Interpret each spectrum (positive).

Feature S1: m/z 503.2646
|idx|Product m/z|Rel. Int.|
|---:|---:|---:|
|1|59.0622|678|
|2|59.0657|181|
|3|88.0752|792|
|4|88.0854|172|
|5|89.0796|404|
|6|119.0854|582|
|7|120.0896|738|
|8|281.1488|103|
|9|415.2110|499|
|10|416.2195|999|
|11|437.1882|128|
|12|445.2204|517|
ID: By mass alone: 119.0854 C9H11+, 88.0752 C4H10NO+. tR 0.7 min.

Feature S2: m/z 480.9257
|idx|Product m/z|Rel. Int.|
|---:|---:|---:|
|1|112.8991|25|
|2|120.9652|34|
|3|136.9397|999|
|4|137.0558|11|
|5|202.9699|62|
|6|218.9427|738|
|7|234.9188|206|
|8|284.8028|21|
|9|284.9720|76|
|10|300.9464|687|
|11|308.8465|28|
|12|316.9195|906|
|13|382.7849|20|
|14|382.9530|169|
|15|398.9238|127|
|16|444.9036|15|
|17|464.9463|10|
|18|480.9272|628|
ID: Likely inorganic or metal-containing ion. tR 0.4 min.

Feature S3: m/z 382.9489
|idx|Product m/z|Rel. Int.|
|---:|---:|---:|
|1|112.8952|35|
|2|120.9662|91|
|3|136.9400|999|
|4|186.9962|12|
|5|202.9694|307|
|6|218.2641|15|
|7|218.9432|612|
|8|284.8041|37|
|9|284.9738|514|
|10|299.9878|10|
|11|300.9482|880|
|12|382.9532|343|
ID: Likely inorganic or metal-containing ion. tR 0.4 min.

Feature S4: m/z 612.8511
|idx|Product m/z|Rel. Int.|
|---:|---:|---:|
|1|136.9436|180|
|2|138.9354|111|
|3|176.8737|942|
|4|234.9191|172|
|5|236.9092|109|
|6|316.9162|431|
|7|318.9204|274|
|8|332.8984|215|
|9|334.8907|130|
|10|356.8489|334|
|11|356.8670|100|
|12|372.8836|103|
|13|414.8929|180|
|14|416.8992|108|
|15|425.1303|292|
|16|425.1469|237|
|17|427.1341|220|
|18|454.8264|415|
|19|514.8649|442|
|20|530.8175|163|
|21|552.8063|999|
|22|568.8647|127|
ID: Likely inorganic or metal-containing ion. tR 0.5 min.

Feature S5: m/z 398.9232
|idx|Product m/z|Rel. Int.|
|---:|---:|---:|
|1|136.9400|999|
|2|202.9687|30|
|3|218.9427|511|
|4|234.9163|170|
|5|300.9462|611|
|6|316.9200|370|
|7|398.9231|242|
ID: Likely inorganic or metal-containing ion. tR 0.4 min.

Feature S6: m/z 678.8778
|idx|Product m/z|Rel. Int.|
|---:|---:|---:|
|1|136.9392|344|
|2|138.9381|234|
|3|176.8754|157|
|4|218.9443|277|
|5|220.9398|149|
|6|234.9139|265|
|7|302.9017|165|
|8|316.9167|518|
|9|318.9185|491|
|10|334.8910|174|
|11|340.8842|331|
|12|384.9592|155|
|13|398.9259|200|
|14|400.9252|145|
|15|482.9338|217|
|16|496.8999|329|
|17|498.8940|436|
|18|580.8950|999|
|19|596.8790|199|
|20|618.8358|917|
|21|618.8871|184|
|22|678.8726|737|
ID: Likely inorganic or metal-containing ion. A better scan would help confirm this. tR 0.5 min.

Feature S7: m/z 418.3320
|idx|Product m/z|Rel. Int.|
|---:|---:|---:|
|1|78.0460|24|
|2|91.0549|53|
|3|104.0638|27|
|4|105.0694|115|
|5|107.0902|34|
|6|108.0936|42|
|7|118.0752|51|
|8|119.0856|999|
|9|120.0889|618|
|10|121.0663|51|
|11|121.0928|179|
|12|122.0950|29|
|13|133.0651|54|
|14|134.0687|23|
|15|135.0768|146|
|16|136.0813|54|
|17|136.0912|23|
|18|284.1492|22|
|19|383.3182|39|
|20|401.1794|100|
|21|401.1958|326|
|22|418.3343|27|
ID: Best ion formula, uncertain: C26H44NO3+. tR 0.7 min.

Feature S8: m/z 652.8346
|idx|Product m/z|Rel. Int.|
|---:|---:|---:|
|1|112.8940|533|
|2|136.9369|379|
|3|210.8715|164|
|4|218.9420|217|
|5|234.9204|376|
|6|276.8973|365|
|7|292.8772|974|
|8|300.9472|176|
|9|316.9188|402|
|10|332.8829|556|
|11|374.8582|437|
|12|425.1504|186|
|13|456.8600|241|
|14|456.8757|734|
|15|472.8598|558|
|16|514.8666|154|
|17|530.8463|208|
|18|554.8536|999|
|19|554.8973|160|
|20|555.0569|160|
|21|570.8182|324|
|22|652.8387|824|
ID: Likely inorganic or metal-containing ion. tR 0.5 min.

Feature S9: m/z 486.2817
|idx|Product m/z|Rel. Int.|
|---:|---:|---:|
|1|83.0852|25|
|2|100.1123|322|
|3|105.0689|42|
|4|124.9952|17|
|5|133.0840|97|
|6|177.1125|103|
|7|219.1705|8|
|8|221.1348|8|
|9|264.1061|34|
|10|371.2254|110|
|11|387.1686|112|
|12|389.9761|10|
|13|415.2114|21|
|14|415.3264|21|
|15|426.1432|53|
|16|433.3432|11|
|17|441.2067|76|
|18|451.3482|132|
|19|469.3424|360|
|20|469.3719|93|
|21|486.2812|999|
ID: By mass alone: 100.1123 C6H14N+, 83.0852 C6H11+. tR 0.6 min.

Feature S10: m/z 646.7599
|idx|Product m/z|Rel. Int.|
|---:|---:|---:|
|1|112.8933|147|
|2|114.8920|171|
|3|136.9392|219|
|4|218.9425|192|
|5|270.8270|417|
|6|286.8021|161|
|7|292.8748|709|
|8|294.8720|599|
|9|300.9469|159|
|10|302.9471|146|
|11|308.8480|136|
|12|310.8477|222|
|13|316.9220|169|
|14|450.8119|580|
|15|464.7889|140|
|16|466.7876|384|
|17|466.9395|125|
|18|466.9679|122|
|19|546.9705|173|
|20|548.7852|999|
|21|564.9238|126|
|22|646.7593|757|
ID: Likely inorganic or metal-containing ion. tR 0.4 min.

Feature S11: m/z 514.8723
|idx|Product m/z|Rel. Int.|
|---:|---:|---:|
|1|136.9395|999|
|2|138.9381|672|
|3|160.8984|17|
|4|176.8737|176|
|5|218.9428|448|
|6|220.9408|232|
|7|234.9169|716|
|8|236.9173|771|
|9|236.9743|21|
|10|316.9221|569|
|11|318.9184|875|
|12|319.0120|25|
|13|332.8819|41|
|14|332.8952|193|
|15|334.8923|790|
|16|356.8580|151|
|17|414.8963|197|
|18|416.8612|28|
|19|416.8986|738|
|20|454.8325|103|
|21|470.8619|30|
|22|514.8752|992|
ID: Likely inorganic or metal-containing ion. tR 0.4 min.

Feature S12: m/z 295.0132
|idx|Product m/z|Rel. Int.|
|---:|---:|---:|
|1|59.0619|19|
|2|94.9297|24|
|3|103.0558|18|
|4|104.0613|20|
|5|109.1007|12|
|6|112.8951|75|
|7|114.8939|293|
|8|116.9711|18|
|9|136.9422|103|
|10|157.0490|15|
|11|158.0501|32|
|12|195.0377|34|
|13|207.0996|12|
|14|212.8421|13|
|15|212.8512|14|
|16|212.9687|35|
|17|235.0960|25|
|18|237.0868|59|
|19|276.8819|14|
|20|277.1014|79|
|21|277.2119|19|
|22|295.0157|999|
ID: Likely inorganic or metal-containing ion. tR 0.5 min.

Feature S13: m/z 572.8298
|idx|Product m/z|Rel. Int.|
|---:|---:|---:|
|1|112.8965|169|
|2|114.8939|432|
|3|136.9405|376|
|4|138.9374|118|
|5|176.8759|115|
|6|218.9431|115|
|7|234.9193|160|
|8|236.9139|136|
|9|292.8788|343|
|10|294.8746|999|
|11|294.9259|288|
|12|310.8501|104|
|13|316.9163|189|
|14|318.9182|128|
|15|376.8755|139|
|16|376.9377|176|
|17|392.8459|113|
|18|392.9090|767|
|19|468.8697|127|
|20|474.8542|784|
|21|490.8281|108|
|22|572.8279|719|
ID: Likely inorganic or metal-containing ion. tR 0.4 min.

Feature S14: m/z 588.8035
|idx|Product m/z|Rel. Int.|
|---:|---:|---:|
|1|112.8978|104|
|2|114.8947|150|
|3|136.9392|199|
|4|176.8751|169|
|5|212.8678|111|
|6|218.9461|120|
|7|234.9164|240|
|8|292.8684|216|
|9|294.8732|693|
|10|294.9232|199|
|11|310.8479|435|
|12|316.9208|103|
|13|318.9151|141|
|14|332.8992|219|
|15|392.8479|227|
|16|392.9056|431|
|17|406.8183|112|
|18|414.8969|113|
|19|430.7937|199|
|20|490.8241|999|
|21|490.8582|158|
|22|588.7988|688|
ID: Likely inorganic or metal-containing ion. tR 0.5 min.

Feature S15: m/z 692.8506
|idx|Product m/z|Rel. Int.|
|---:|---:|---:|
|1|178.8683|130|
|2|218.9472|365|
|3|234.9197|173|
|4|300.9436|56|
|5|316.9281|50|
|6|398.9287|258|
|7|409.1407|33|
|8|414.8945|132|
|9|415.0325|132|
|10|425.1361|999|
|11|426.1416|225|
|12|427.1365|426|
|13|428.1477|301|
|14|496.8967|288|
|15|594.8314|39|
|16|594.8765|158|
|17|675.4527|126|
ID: Likely inorganic or metal-containing ion. A better scan would help confirm this. tR 0.5 min.

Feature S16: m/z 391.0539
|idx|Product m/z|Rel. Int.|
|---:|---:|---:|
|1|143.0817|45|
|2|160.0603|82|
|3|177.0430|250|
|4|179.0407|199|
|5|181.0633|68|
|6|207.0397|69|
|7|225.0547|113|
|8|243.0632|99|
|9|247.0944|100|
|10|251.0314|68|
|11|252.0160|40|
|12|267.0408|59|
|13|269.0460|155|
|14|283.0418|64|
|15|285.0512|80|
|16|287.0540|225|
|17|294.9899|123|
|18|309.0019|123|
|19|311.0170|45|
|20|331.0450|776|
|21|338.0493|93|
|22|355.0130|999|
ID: Ranked ion formulas (unconfirmed): C12H15N4O9S+ 0.08. tR 0.4 min.

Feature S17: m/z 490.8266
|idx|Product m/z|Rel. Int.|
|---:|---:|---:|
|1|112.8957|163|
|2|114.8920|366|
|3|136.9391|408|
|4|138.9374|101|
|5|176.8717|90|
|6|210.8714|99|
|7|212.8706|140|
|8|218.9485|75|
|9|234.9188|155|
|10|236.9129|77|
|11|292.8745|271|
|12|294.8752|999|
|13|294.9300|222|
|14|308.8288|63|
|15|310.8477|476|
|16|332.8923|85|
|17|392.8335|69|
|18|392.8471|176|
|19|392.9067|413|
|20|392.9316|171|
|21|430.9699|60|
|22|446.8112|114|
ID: Likely inorganic or metal-containing ion. tR 0.4 min.

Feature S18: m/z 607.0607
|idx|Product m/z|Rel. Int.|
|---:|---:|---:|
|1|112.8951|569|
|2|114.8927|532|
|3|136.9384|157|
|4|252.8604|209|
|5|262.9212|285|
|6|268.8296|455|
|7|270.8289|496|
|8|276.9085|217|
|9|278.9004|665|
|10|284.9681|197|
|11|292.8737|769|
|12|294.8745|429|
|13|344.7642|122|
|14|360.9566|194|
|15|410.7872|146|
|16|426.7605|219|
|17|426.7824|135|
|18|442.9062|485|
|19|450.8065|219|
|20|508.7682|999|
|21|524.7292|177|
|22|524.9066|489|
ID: Likely inorganic or metal-containing ion. tR 0.4 min.

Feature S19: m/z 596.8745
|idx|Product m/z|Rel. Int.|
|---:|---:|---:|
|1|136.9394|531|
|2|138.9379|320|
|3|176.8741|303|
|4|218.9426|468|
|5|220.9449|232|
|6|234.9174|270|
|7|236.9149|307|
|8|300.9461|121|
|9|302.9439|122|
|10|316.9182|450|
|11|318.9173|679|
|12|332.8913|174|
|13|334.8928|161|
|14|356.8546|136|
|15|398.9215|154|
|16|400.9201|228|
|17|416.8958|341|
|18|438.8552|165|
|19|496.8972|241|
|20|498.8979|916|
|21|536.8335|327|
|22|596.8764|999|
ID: Likely inorganic or metal-containing ion. tR 0.5 min.

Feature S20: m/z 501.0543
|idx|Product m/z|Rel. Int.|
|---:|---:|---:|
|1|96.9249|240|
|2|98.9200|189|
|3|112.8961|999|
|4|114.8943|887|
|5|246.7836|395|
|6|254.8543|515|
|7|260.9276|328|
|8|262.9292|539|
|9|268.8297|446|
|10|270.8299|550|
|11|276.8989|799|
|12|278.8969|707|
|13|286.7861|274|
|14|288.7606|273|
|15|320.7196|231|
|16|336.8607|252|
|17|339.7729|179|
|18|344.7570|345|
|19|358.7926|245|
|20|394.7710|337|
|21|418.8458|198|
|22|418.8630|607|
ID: Likely inorganic or metal-containing ion. tR 0.4 min.

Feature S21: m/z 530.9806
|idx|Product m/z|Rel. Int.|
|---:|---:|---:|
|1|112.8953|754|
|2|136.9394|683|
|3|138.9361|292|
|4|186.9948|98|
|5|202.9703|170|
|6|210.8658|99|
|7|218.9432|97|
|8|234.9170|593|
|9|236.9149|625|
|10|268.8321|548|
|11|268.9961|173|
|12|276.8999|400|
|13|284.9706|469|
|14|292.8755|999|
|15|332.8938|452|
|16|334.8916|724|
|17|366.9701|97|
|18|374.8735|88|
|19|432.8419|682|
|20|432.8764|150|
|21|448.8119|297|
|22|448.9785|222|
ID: Likely inorganic or metal-containing ion. tR 0.4 min.

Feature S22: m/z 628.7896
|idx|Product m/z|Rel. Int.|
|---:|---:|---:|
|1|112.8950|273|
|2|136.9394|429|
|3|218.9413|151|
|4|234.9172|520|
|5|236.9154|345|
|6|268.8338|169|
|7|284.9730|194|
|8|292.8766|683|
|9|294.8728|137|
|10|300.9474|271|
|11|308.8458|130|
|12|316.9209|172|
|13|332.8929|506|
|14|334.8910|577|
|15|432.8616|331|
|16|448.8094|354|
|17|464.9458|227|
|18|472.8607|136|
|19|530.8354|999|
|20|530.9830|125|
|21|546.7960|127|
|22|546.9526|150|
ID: Likely inorganic or metal-containing ion. tR 0.4 min.

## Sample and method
Run type: pooled QC
Method: positive mode
Dataset: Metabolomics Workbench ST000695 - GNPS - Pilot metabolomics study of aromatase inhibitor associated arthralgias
